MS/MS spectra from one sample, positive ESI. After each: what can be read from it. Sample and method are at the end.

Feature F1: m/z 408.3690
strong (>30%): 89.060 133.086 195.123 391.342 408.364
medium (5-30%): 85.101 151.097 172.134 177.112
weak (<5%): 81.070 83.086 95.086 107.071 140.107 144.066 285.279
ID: Mass differences fit NH3 to 391.342. Low-mass fragments fit 172.134 C9H18NO2+, 140.107 C8H14NO+, 133.086 C6H13O3+, 107.071 C4H11O3+, 89.060 C4H9O2+, 85.101 C6H13+. Often a marker: 133.086 (polyethylene glycol unit), 89.060 (polyethylene glycol unit); isomers are possible. Retention time: 11.4 min.

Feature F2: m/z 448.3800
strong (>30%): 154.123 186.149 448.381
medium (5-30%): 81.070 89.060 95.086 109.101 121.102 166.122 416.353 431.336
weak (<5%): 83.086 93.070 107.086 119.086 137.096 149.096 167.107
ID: Best ion formula, uncertain: C28H50NO3+. Retention time: 11.6 min.
Assigned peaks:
- 448.381: C28H50NO3+ precursor
- 416.353: C27H46NO2+ (loss of CH4O)
- 186.149: C10H20NO2+
- 166.122: C10H16NO+
- 154.123: C9H16NO+
- 149.096: C10H13O+
- 121.102: C9H13+
- 109.101: C8H13+
- 95.086: C7H11+
- 93.070: C7H9+
- 81.070: C6H9+

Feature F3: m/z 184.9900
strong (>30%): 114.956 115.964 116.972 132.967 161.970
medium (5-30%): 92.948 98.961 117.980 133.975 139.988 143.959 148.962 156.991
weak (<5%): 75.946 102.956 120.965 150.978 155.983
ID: Reads as inorganic or metal-containing ion. Retention time: 11.6 min.

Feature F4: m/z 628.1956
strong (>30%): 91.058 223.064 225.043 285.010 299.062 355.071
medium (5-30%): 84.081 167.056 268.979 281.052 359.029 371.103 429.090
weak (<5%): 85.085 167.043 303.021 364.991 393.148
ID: Reads as siloxane background ion. Retention time: 11.6 min.

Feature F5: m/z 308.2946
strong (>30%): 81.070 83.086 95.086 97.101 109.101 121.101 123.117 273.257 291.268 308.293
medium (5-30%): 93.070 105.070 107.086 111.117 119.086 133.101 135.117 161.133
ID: A weak lead: FA 20:2 amide, C20H37NO, [M+H]+. Retention time: 11.6 min.
Assigned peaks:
- 308.293: C20H38NO+ precursor
- 291.268: C20H35O+ (loss of NH3)
- 273.257: C20H33+ (loss of H2O + NH3)
- 161.133: C12H17+
- 135.117: C10H15+
- 133.101: C10H13+
- 123.117: C9H15+
- 121.101: C9H13+
- 119.086: C9H11+
- 111.117: C8H15+
- 109.101: C8H13+
- 107.086: C8H11+
- 105.070: C8H9+
- 97.101: C7H13+
- 95.086: C7H11+
- 93.070: C7H9+
- 83.086: C6H11+
- 81.070: C6H9+

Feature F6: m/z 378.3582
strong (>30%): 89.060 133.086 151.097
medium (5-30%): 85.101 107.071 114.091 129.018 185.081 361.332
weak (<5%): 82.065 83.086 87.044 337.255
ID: [M+NH4]+ of C21H44O4; a weak lead is 2-[2-(2-pentadecoxyethoxy)ethoxy]ethanol, CCCCCCCCCCCCCCCOCCOCCOCCO or something close to it. Retention time: 11.6 min.
Possible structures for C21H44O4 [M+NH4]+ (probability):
- 2-[2-(2-pentadecoxyethoxy)ethoxy]ethanol, CCCCCCCCCCCCCCCOCCOCCOCCO (0.64)
- not listed (0.36)
Assigned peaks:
- 361.332: C21H45O4+ (loss of NH3)
- 151.097: C6H15O4+
- 107.071: C4H11O3+
- 87.044: C4H7O2+
- 85.101: C6H13+

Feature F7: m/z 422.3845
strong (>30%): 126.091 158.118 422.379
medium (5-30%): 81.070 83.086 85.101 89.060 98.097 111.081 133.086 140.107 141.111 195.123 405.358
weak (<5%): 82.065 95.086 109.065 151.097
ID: Best ion formula, uncertain: C23H52NO5+. Retention time: 11.6 min.
Assigned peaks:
- 405.358: C23H49O5+ (loss of NH3)
- 195.123: C8H19O5+
- 158.118: C8H16NO2+
- 111.081: C7H11O+
- 109.065: C7H9O+
- 85.101: C6H13+
- 83.086: C6H11+
- 81.070: C6H9+

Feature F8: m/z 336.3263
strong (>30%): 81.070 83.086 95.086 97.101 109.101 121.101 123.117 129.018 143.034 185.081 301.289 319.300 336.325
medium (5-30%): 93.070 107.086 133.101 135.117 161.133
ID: Best ion formula, uncertain: C22H42NO+. Retention time: 11.7 min.
Assigned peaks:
- 336.325: C22H42NO+ precursor
- 319.300: C22H39O+ (loss of NH3)
- 301.289: C22H37+ (loss of H2O + NH3)
- 161.133: C12H17+
- 135.117: C10H15+
- 133.101: C10H13+
- 123.117: C9H15+
- 121.101: C9H13+
- 109.101: C8H13+
- 107.086: C8H11+
- 97.101: C7H13+
- 95.086: C7H11+
- 93.070: C7H9+
- 83.086: C6H11+
- 81.070: C6H9+

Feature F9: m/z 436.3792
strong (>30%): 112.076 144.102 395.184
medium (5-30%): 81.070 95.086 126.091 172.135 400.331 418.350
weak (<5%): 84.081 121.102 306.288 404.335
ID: Best ion formula, uncertain: C27H50NO3+. Retention time: 12.1 min.
Possible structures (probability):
- 7alpha,25-dihydroxycholesterol, CC(CCCC(C)(C)O)C1CCC2C3C(O)C=C4CC(O)CCC4(C)C3CCC12C as [M+NH4]+ (0.06)
- cholest-5-ene-3beta,7alpha,26-triol, CC(CO)CCCC(C)C1CCC2C3C(O)C=C4CC(O)CCC4(C)C3CCC12C as [M+NH4]+ (0.05)
- 1-oxoicos-2-en-10-yl 1-methylpiperidine-4-carboxylate, CCCCCCCCCCC(CCCCCCC=CC=O)OC(=O)C1CCN(C)CC1 as [M+H]+ (0.05)
- not listed (0.84)
Assigned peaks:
- 144.102: C7H14NO2+
- 126.091: C7H12NO+
- 112.076: C6H10NO+
- 95.086: C7H11+
- 81.070: C6H9+

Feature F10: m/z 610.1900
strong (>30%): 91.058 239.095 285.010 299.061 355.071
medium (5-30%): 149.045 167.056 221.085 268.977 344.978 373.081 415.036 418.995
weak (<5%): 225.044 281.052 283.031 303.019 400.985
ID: Reads as siloxane background ion. Retention time: 12.2 min.

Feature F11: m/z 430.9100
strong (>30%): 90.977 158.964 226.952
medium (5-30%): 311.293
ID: Reads as inorganic or metal-containing ion. Retention time: 12.2 min.

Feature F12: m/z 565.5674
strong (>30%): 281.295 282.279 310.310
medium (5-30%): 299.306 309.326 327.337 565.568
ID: [M+H]+ of C36H72N2O2; probably N-[2-(hexadecanoylamino)ethyl]octadecanamide, CCCCCCCCCCCCCCCCCC(=O)NCCNC(=O)CCCCCCCCCCCCCCC or a near isomer. Likely class: Fatty Acyls. Retention time: 12.3 min.
Possible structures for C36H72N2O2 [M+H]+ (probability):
- N-[2-(hexadecanoylamino)ethyl]octadecanamide, CCCCCCCCCCCCCCCCCC(=O)NCCNC(=O)CCCCCCCCCCCCCCC (0.73)
- not listed (0.27)
Assigned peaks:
- 565.568: C36H73N2O2+ precursor
- 327.337: C20H43N2O+
- 310.310: C20H40NO+
- 309.326: C20H41N2+
- 299.306: C18H39N2O+
- 282.279: C18H36NO+
- 281.295: C18H37N2+

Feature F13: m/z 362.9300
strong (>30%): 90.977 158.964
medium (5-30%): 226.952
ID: Likely salt cluster ion: C2H9O10SNa6+. Retention time: 12.3 min.

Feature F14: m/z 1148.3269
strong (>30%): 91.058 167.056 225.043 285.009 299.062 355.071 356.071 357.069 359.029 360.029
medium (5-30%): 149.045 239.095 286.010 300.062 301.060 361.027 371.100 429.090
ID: Reads as siloxane background ion. Retention time: 12.3 min.

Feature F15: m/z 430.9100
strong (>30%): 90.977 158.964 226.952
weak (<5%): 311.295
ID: Reads as inorganic or metal-containing ion. Retention time: 12.5 min.

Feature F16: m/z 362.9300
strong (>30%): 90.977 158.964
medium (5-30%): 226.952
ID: Likely salt cluster ion: C2H9O10SNa6+. Retention time: 12.5 min.

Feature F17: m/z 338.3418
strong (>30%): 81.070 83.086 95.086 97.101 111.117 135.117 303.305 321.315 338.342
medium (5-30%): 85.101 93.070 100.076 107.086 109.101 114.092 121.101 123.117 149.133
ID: Ion C22H44NO+, likely [M+H]+ of C22H43NO; structure open. Retention time: 12.5 min.
Assigned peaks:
- 338.342: C22H44NO+ precursor
- 321.315: C22H41O+ (loss of NH3)
- 303.305: C22H39+ (loss of H2O + NH3)
- 149.133: C11H17+
- 135.117: C10H15+
- 123.117: C9H15+
- 121.101: C9H13+
- 114.092: C6H12NO+
- 111.117: C8H15+
- 109.101: C8H13+
- 107.086: C8H11+
- 100.076: C5H10NO+
- 97.101: C7H13+
- 95.086: C7H11+
- 93.070: C7H9+
- 85.101: C6H13+
- 83.086: C6H11+
- 81.070: C6H9+

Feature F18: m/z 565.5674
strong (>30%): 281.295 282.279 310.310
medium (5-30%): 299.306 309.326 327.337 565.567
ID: [M+H]+ of C36H72N2O2; probably N-[2-(hexadecanoylamino)ethyl]octadecanamide, CCCCCCCCCCCCCCCCCC(=O)NCCNC(=O)CCCCCCCCCCCCCCC or a near isomer. Likely class: Fatty Acyls. Retention time: 12.5 min.
Possible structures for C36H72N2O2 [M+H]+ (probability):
- N-[2-(hexadecanoylamino)ethyl]octadecanamide, CCCCCCCCCCCCCCCCCC(=O)NCCNC(=O)CCCCCCCCCCCCCCC (0.73)
- not listed (0.27)
Assigned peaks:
- 565.567: C36H73N2O2+ precursor
- 327.337: C20H43N2O+
- 310.310: C20H40NO+
- 309.326: C20H41N2+
- 299.306: C18H39N2O+
- 282.279: C18H36NO+
- 281.295: C18H37N2+

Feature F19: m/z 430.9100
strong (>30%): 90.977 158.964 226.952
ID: Reads as inorganic or metal-containing ion. Retention time: 12.6 min.

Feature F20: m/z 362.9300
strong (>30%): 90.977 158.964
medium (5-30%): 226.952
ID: Likely salt cluster ion: C2H9O10SNa6+. Retention time: 12.6 min.

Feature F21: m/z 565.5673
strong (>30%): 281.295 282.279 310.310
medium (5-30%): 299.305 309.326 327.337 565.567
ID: [M+H]+ of C36H72N2O2; probably N-[2-(hexadecanoylamino)ethyl]octadecanamide, CCCCCCCCCCCCCCCCCC(=O)NCCNC(=O)CCCCCCCCCCCCCCC or a near isomer. Retention time: 12.6 min.
Possible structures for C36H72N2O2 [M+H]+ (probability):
- N-[2-(hexadecanoylamino)ethyl]octadecanamide, CCCCCCCCCCCCCCCCCC(=O)NCCNC(=O)CCCCCCCCCCCCCCC (0.73)
- not listed (0.27)
Assigned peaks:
- 565.567: C36H73N2O2+ precursor
- 327.337: C20H43N2O+
- 310.310: C20H40NO+
- 309.326: C20H41N2+
- 299.305: C18H39N2O+
- 282.279: C18H36NO+
- 281.295: C18H37N2+

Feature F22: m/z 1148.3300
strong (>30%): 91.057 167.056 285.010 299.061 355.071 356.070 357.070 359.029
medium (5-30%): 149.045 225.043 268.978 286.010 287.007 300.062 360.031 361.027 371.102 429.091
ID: Reads as siloxane background ion. Retention time: 12.6 min.

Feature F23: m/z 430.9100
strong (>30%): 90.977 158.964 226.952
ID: Reads as inorganic or metal-containing ion. Retention time: 12.7 min.

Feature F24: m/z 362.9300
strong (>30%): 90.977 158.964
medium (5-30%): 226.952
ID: Likely salt cluster ion: C2H9O10SNa6+. Retention time: 12.7 min.

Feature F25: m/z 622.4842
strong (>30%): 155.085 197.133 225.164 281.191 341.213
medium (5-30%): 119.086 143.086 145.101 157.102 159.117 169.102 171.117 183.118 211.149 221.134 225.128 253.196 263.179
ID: Best ion formula, uncertain: C40H64NO4+. This ion alone may not settle the call. Retention time: 12.7 min.
Assigned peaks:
- 341.213: C22H29O3+
- 281.191: C20H25O+
- 263.179: C20H23+
- 253.196: C19H25+
- 225.164: C17H21+
- 225.128: C16H17O+
- 221.134: C17H17+
- 211.149: C16H19+
- 197.133: C15H17+
- 183.118: C14H15+
- 171.117: C13H15+
- 169.102: C13H13+
- 159.117: C12H15+
- 157.102: C12H13+
- 155.085: C12H11+
- 145.101: C11H13+
- 143.086: C11H11+
- 119.086: C9H11+

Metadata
Source given for the study: environmental samples
Mass spectrometer: Q Exactive
Preparation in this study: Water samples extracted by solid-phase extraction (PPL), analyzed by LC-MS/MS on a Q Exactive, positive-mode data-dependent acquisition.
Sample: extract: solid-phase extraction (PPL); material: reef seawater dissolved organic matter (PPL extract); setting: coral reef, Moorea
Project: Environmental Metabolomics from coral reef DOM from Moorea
